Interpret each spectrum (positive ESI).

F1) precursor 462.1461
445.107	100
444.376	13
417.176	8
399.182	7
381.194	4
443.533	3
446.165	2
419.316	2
Reads as siloxane background ion. A better scan would help confirm this. Elutes at 37.5 min.

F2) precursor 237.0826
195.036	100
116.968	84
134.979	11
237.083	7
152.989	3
Reads as calcium adduct ion (CaC8H21O3S+). Elutes at 38.3 min.

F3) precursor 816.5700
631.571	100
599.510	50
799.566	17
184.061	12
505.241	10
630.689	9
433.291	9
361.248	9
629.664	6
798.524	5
The ion is C44H83NO10P+. A better scan would help confirm this. Elutes at 38.2 min.

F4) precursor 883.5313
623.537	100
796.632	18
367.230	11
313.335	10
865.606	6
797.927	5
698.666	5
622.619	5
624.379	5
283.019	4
Ion formula probably C47H80O13P+. A better scan would help confirm this. Elutes at 39.8 min.

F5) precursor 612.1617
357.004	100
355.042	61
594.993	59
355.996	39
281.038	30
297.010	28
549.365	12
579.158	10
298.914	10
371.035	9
Reads as siloxane background ion. A better scan would help confirm this. Elutes at 40.1 min.

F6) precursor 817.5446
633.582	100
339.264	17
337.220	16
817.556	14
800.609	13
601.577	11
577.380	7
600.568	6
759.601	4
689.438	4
Ion formula probably C48H73N4O7+. Another ion of the same compound would help confirm this. Elutes at 38.7 min.

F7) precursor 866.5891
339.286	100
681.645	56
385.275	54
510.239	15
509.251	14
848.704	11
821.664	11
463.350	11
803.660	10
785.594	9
Ion formula probably C48H85NO10P+. Elutes at 38.1 min.

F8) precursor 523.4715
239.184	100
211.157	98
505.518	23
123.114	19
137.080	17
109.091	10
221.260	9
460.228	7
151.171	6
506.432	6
The ion is C33H63O4+. A better scan would help confirm this. Elutes at 39.0 min.

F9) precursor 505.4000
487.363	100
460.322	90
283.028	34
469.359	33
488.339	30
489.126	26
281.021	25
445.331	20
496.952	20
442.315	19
Ion formula probably C30H53N2O4+. A better scan would help confirm this. Elutes at 40.2 min.

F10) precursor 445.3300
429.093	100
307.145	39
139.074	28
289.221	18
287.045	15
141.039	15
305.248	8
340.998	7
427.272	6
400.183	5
Reads as siloxane background ion. A better scan would help confirm this. Elutes at 39.7 min.

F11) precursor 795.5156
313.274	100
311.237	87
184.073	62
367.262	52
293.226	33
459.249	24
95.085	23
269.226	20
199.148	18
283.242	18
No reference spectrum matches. No formula scored well. Low-mass fragments fit 95.085 C7H11+. Elutes at 40.3 min.

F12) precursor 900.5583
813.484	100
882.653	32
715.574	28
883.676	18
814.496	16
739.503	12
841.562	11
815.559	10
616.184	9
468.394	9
Ion formula probably C47H83NO13P+. Another ion of the same compound would help confirm this. Elutes at 39.8 min.

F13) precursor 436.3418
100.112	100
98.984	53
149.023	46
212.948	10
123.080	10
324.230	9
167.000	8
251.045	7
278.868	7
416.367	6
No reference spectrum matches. No formula scored well. Low-mass fragments fit 123.080 C8H11O+, 100.112 C6H14N+. Elutes at 37.4 min.

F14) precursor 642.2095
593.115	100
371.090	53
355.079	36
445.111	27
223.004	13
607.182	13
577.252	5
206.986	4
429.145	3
Reads as siloxane background ion. A better scan would help confirm this. Elutes at 38.9 min.

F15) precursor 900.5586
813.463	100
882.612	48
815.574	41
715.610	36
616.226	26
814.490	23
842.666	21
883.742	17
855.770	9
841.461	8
Ion formula probably C47H83NO13P+. Another ion of the same compound would help confirm this. Some main peaks are unassigned, so the spectrum may be mixed. Elutes at 38.6 min.

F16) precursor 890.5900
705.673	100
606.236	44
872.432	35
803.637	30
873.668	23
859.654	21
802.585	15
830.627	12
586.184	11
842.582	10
Ion formula probably C50H85NO10P+. A better scan would help confirm this. Some main peaks are unassigned, so the spectrum may be mixed. Elutes at 38.4 min.

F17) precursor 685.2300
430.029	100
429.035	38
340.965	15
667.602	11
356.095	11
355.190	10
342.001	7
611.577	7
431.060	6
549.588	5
Reads as siloxane background ion. A better scan would help confirm this. Elutes at 39.0 min.

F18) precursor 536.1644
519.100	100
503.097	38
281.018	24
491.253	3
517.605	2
Reads as siloxane background ion. A better scan would help confirm this. Elutes at 39.9 min.

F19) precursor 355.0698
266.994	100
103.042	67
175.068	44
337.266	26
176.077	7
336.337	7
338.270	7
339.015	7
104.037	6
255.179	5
Reads as siloxane background ion. A better scan would help confirm this. Elutes at 39.1 min.

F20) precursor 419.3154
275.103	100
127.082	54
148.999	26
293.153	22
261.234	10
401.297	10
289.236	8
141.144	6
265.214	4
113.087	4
Ion formula probably C26H43O4+. A better scan would help confirm this. Some main peaks are unassigned, so the spectrum may be mixed. Elutes at 38.5 min.

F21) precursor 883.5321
623.540	100
367.243	14 C28H31+
313.198	11
796.557	9
311.334	7
641.573	4
865.606	4
293.262	4
698.679	3
624.292	3
Probably PI 38:6, C47H79O13P, as [M+H]+. A better scan would help confirm this. Elutes at 38.7 min.

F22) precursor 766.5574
549.487	100 C35H65O4+
198.974	25
311.258	9 C19H35O3+
313.274	8 C19H37O3+
184.073	8 C5H15NO4P+
237.221	8 C16H29O+
95.086	6 C7H11+
239.237	5 C16H31O+
109.101	4 C8H13+
123.117	3
Ion formula probably C40H81NO10P+. Elutes at 40.4 min.

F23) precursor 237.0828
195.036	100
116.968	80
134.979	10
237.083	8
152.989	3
Reads as calcium adduct ion (CaC8H21O3S+). Elutes at 37.2 min.

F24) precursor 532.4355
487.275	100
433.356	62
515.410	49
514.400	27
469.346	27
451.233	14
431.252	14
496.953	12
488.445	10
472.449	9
Ion formula probably C33H58NO4+. Elutes at 37.9 min.

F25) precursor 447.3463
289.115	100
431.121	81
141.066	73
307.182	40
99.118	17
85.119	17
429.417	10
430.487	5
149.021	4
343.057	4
Ion formula probably C28H47O4+. A better scan would help confirm this. Some main peaks are unassigned, so the spectrum may be mixed. Elutes at 39.2 min.

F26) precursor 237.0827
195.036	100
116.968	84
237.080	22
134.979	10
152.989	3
Reads as calcium adduct ion (CaC8H21O3S+). Elutes at 39.3 min.

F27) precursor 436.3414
100.112	100
98.984	71
149.023	52 C8H5O3+
251.047	12
109.101	11 C8H13+
324.234	10
121.099	8
318.044	8
197.954	7
99.044	7 C5H7O2+
Ion formula probably C26H46NO4+. Another ion of the same compound would help confirm this. Elutes at 39.6 min.

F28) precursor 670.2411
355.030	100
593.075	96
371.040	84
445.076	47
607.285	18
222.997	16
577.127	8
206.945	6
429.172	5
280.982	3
Reads as siloxane background ion. A better scan would help confirm this. Elutes at 38.9 min.

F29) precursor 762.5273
577.549	100
184.008	25
399.256	15 C28H33NO+•
744.560	12
621.621	8
578.260	3
185.015	3
Ion formula probably C40H77NO10P+. Elutes at 37.4 min.

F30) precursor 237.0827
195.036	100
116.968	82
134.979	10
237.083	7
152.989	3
Reads as calcium adduct ion (CaC8H21O3S+). Elutes at 40.4 min.

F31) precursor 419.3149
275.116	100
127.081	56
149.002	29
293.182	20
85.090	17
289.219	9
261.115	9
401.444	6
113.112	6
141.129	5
The ion is C26H43O4+. A better scan would help confirm this. Some main peaks are unassigned, so the spectrum may be mixed. Elutes at 39.7 min.

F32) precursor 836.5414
651.533	100
207.998	44
184.073	41 C5H15NO4P+
341.305	28 C21H41O3+
95.086	17 C7H11+
748.492	13 C42H71NO8P+ (C4H8O2 lost)
131.085	13 C10H11+
109.101	12 C8H13+
119.085	11 C9H11+
105.070	10 C8H9+
Tentatively the lipid PS 40:6 (C46H78NO10P, [M+H]+). Elutes at 40.0 min.

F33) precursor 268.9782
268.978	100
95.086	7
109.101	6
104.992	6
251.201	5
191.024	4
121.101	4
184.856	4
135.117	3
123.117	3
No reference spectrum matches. No formula scored well. Elutes at 39.2 min.

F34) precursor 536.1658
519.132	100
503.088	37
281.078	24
Reads as siloxane background ion. A better scan would help confirm this. Elutes at 38.0 min.

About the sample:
Source: Mus musculus
Acquired on: LTQ Orbitrap Velos
Material: lung
Method: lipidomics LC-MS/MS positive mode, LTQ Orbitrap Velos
Time: 2 days
Dataset: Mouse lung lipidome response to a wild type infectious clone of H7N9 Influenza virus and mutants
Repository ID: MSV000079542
